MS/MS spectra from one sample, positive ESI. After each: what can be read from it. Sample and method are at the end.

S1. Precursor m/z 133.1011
72.9373 (12), 74.0238 (4), 86.0600 (3), 86.0965 (7), 90.9476 (3), 91.0543 (37, C7H7+ (C3H6 lost)), 92.9002 (10), 105.0699 (97, C8H9+ (C2H4 lost)), 123.9641 (6), 133.1011 (100, precursor)
ID: The ion is C10H13+. A better scan would help confirm this. RT 2.5 min.

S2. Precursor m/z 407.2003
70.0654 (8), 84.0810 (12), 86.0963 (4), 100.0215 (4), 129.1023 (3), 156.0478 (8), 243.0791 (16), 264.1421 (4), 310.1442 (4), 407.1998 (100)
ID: Fragments with one fitting formula: 129.1023 C6H13N2O+, 86.0963 C5H12N+, 84.0810 C5H10N+, 70.0654 C4H8N+. Often a marker: 86.0963 (leucine or isoleucine immonium), 84.0810 (lysine or pipecolate immonium), 70.0654 (proline immonium); isomers are possible. Ranked ion formulas (unconfirmed): C21H31N2O4S+ (score 0.20, explains 62%). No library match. RT 2.5 min.

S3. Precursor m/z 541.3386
84.0807 (5, C5H10N+), 98.0966 (5, C6H12N+), 112.1121 (27, C7H14N+), 129.1387 (27, C7H17N2+), 151.0755 (9, C9H11O2+), 191.0702 (100, C11H11O3+), 206.1179 (4), 248.1283 (14, C14H18NO3+), 377.2549 (4, C20H33N4O3+), 541.3375 (39, precursor)
ID: Likely formula C30H44N4O5 ([M+H]+, ion C30H45N4O5+). RT 2.6 min.

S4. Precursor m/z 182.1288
119.0489 (2), 123.0440 (5), 126.0663 (20, C5H8N3O+ (C4H8 lost)), 136.0758 (14, C8H10NO+ (CH6N2 lost)), 139.0739 (23, C6H9N3O+•), 140.0821 (9, C6H10N3O+ (C3H6 lost)), 140.9507 (2), 164.0704 (2), 165.0540 (2), 182.1288 (100, precursor)
ID: Likely formula C9H15N3O ([M+H]+, ion C9H16N3O+). RT 2.6 min.

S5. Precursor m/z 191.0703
91.0541 (6, C7H7+), 118.1537 (6), 131.0855 (38), 145.1009 (24), 146.0600 (22), 147.1163 (6), 148.0520 (9, C9H8O2+•), 163.0745 (51, C10H11O2+ (CO lost)), 173.0963 (7), 191.0695 (100, precursor)
ID: Best ion formula, uncertain: C11H11O3+. RT 2.6 min.
Candidates for C11H10O3 [M+H]+, with the chance of each: 4-methoxy-6,7-dihydronaphthalene-1,2-dione, COC1=CC(=O)C(=O)C2=CCCC=C12 0.16 | not listed 0.84

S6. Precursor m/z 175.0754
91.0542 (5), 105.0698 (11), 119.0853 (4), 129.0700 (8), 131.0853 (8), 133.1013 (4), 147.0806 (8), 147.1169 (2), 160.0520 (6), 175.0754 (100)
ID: Neutral losses: CO to 147.0806, CO2 to 131.0853, CH2O2 to 129.0700. Fragments with one fitting formula: 131.0853 C10H11+, 129.0700 C10H9+, 119.0853 C9H11+, 105.0698 C8H9+, 91.0542 C7H7+. Often a marker: 91.0542 (benzyl or tropylium); isomers are possible. Formula: undetermined. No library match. RT 2.5 min.

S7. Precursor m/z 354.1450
130.0651 (65, C9H8N+), 150.0549 (100, C8H8NO2+), 152.0708 (99, C8H10NO2+), 163.0865 (42, C9H11N2O+), 225.0860 (45), 281.1273 (62), 292.1424 (28), 293.1273 (28), 310.1548 (28, C18H20N3O2+ (CO2 lost)), 354.1464 (30, precursor)
ID: Likely formula C19H19N3O4 ([M+H]+, ion C19H20N3O4+). RT 2.6 min.
Candidates for C19H19N3O4 [M+H]+, with the chance of each: Cc1ncc(CO)c(C2NC(C(=O)O)Cc3c2[nH]c2ccccc32)c1O 0.46 | Cc1ncc(CO)c(C=NC(Cc2c[nH]c3ccccc23)C(=O)O)c1O 0.09 | O=C(O)C1=CC(=CC=NC(Cc2c[nH]c3ccccc23)C(=O)O)CCN1 0.03 | not listed 0.42

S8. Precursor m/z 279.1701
69.0702 (8, C5H9+), 86.0965 (100, C5H12N+), 108.0446 (7, C6H6NO+), 114.0913 (3), 120.0809 (6, C8H10N+), 124.0874 (12), 156.0113 (11), 166.0865 (6, C9H12NO2+), 204.0439 (21), 279.1700 (3, precursor)
ID: [M+H]+ of C15H22N2O3; a weak lead is H-Leu-Phe-OH, CC(C)CC(N)C(=O)NC(Cc1ccccc1)C(=O)O or something close to it. Likely class: Carboxylic acids and derivatives. RT 2.6 min.
Candidates for C15H22N2O3 [M+H]+, with the chance of each: H-Ile-Phe, CCC(C)C(N)C(=O)NC(Cc1ccccc1)C(=O)O 0.16 | H-Leu-Phe-OH, CC(C)CC(N)C(=O)NC(Cc1ccccc1)C(=O)O 0.12 | not listed 0.72

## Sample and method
Organism: Mus musculus
Instrument: Q Exactive
Study design: Male C57BL/6N mice were immunized with heat-killed Mycobacterium vaccae or vehicle, then kept under normal light:dark cycles or chronic disruption of rhythms, with some exposed to social defeat. Fecal metabolomes were profiled by LC-MS/MS on days -1, 48 and 62 to test effects of immunization and rhythm disruption.
Sample metadata: setting: chronic disruption of rhythms; treatment: heat-killed Mycobacterium vaccae immunization (vs vehicle); social defeat: SD; latitude and longitude as deposited: 40.10 N, 107.25 W; material: feces; strain: C57BL/6N; time: day -1; method: C18 reverse phase, positive mode, Q Exactive
Data set: ONR Primary - Stool
Keywords: GNPS, stool, sleep, metabolomics
Accession: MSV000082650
